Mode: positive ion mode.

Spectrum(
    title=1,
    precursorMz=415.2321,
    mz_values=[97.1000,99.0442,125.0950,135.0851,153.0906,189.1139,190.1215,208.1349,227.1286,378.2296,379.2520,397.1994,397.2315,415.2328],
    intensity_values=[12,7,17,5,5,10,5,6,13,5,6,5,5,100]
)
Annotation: Tentative composition C21H35O8+. This scan alone may not settle the call. Observed at 4.1 min.

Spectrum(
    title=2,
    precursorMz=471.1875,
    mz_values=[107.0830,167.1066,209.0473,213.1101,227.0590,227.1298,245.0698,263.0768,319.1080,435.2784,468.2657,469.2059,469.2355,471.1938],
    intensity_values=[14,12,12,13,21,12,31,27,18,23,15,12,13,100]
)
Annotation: Fragments with one fitting formula: 167.1066 C10H15O2+. Observed at 4.2 min.

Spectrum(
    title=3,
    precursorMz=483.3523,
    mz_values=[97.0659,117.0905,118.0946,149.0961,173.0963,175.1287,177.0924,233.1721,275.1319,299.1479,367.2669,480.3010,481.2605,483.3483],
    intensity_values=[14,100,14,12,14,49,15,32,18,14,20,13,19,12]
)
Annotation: Likely PPG (8), CC(O)COC(C)COC(C)COC(C)COC(C)COC(C)COC(C)COC(C)CO (C24H50O9, [M+H]+). Observed at 4.2 min.

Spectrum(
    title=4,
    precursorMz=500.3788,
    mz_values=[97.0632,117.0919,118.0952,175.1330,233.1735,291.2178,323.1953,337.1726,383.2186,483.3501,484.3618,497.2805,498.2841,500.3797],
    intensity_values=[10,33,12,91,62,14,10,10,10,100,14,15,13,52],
    label=["","","","C9H19O3+","C12H25O4+","","","","","C24H51O9+ (NH3 lost)","","","","C24H54NO9+ precursor"]
)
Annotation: Likely PPG (8), CC(O)COC(C)COC(C)COC(C)COC(C)COC(C)COC(C)COC(C)CO or a close isomer (C24H50O9, [M+NH4]+). (p = 0.71). Observed at 4.2 min.
Chance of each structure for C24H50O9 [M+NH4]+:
- PPG (8), CC(O)COC(C)COC(C)COC(C)COC(C)COC(C)COC(C)COC(C)CO 43%
- none of these 57%

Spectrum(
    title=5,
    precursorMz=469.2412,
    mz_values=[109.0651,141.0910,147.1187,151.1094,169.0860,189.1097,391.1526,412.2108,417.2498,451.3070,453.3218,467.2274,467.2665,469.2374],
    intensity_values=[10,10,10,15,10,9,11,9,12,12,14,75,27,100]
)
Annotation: Tentative composition C22H38NaO9+. This ion alone may not settle the call. Observed at 4.3 min.

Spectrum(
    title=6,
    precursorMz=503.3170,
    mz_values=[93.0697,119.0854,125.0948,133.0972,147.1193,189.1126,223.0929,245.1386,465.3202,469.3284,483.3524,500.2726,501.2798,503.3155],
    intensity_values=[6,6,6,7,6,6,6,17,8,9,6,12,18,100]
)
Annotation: Precursor loses H2S to 469.3284. Fragments with one fitting formula: 119.0854 C9H11+, 93.0697 C7H9+. Observed at 4.3 min.

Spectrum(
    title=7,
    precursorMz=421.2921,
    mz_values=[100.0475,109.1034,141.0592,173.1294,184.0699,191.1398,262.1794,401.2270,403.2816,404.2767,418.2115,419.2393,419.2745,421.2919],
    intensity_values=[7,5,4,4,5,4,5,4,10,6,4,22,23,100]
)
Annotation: Precursor loses H2O to 403.2816. Observed at 4.4 min.

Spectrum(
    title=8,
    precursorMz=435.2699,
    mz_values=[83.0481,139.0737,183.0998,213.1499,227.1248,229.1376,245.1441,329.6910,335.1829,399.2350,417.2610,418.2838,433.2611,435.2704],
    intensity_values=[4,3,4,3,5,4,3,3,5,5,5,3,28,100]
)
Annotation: Tentative composition C23H40NaO6+. This scan alone may not settle the call. Observed at 4.4 min.

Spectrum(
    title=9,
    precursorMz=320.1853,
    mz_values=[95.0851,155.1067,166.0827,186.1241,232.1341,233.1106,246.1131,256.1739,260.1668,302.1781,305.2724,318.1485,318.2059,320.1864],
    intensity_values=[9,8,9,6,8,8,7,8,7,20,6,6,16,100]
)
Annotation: Tentative composition C18H26NO4+. Observed at 4.4 min.

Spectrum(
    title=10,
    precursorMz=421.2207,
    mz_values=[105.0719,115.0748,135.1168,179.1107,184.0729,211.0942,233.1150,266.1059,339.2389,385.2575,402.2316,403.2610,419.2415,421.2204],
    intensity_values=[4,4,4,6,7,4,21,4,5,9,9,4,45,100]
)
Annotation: Tentative composition C21H34NaO7+. This scan alone may not settle the call. Observed at 4.4 min.

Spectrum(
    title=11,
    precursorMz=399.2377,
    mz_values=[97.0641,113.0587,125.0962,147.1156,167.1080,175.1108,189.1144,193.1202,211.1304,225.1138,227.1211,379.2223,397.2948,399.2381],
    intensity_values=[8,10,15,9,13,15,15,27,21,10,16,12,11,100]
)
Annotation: Tentative composition C21H35O7+. This scan alone may not settle the call. Observed at 4.4 min.

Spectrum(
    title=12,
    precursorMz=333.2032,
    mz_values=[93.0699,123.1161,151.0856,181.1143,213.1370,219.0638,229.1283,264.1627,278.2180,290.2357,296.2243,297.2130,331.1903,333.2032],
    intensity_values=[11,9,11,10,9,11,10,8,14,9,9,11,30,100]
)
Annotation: Tentative composition C18H30NaO4+. This ion alone may not settle the call. Observed at 4.5 min.

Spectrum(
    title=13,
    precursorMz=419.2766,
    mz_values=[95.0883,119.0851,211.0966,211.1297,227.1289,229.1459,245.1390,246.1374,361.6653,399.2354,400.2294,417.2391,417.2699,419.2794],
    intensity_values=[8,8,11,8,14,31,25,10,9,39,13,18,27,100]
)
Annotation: Fragments with one fitting formula: 119.0851 C9H11+. Observed at 4.5 min.

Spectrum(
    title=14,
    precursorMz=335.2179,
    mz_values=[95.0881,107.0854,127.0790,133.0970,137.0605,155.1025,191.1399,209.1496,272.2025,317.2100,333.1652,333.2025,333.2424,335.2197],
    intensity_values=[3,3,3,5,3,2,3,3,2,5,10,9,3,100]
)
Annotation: Tentative composition C18H32NaO4+. This scan alone may not settle the call. Observed at 4.5 min.

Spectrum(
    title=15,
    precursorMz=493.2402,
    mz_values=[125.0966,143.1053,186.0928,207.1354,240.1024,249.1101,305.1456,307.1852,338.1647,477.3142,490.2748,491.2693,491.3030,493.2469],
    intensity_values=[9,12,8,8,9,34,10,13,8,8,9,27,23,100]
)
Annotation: Unknown. Observed at 4.5 min.

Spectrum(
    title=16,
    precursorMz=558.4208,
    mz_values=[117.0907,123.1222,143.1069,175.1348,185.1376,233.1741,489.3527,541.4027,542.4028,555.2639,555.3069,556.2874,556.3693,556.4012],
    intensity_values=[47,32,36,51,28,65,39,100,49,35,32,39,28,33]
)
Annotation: Tentative composition C27H60NO10+. This scan alone may not settle the call. Much of the strong signal is not assigned to this ion. Observed at 4.5 min.

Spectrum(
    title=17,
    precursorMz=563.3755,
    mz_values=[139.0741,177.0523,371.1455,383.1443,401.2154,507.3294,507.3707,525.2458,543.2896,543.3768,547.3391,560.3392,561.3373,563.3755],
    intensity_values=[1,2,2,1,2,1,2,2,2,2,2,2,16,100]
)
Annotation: The ion is C27H56NaO10+. This ion alone may not settle the call. Observed at 4.5 min.

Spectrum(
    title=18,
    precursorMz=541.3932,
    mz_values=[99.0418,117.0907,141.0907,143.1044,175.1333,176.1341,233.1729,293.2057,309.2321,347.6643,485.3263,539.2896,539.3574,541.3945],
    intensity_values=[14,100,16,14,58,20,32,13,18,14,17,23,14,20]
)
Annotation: Likely PPG (9), CC(O)COC(C)COC(C)COC(C)COC(C)COC(C)COC(C)COC(C)COC(C)CO (C27H56O10, [M+H]+). Observed at 4.5 min.

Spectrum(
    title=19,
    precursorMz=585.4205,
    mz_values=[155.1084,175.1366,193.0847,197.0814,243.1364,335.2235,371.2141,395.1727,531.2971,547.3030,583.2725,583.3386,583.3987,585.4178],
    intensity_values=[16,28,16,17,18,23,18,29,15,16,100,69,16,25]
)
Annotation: Tentative composition C29H61O11+. This scan alone may not settle the call. Much of the strong signal is not assigned to this ion. Observed at 4.5 min.

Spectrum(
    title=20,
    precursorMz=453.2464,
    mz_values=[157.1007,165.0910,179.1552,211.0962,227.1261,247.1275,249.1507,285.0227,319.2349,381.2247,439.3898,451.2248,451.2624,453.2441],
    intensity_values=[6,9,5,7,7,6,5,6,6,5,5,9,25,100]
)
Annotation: Fragments with one fitting formula: 165.0910 C10H13O2+, 157.1007 C12H13+. Observed at 4.6 min.

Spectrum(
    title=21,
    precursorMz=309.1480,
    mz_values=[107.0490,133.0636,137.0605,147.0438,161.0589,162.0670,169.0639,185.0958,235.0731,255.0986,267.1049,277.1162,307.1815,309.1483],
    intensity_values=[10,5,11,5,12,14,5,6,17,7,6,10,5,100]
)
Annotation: The ion is C20H21O3+. This scan alone may not settle the call. Observed at 4.6 min.

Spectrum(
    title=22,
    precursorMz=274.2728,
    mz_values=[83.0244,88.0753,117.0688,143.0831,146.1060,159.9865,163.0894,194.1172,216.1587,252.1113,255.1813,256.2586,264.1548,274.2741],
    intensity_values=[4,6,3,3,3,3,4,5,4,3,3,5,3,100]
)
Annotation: The ion is C16H36NO2+. This scan alone may not settle the call. Observed at 4.6 min.

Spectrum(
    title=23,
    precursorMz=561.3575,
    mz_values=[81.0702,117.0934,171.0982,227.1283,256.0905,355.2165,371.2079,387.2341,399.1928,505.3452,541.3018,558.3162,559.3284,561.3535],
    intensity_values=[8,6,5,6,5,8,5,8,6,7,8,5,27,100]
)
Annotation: Fragments with one fitting formula: 81.0702 C6H9+. Observed at 4.6 min.

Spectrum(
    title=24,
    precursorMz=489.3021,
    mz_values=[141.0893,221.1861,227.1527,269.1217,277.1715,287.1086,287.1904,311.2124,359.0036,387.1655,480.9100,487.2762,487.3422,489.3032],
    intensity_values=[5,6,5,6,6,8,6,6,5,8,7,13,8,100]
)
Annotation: Tentative composition C23H46NaO9+. This ion alone may not settle the call. Observed at 4.6 min.

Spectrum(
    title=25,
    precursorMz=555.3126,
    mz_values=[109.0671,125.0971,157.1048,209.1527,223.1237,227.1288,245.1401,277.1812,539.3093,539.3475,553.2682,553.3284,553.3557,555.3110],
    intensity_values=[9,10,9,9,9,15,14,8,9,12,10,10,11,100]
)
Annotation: Tentative composition C27H48NaO10+. This ion alone may not settle the call. Observed at 4.7 min.

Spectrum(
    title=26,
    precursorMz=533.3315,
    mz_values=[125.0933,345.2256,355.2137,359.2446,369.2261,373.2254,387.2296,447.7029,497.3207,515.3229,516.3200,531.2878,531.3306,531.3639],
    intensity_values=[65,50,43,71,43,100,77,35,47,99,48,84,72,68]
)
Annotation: Tentative composition C27H49O10+. This scan alone may not settle the call. Much of the strong signal is not assigned to this ion. Observed at 4.7 min.

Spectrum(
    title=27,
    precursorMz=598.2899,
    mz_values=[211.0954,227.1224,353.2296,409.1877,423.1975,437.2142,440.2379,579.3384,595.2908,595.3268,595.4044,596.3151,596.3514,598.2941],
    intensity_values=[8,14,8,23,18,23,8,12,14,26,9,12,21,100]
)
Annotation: Tentative composition C28H46NaO12+. What was isolated is the M+1 isotope of that ion. Observed at 4.7 min.

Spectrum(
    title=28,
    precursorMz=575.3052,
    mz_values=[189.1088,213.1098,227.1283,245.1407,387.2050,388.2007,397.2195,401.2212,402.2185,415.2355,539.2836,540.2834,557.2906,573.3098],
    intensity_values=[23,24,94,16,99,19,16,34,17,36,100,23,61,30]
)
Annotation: Tentative composition C28H47O12+. This scan alone may not settle the call. Observed at 4.7 min.

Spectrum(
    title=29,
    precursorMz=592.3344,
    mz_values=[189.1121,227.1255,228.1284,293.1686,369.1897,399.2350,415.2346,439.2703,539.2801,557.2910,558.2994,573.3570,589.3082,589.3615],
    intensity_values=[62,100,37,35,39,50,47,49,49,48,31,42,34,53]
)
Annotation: Tentative composition C28H50NO12+. This scan alone may not settle the call. Observed at 4.7 min.
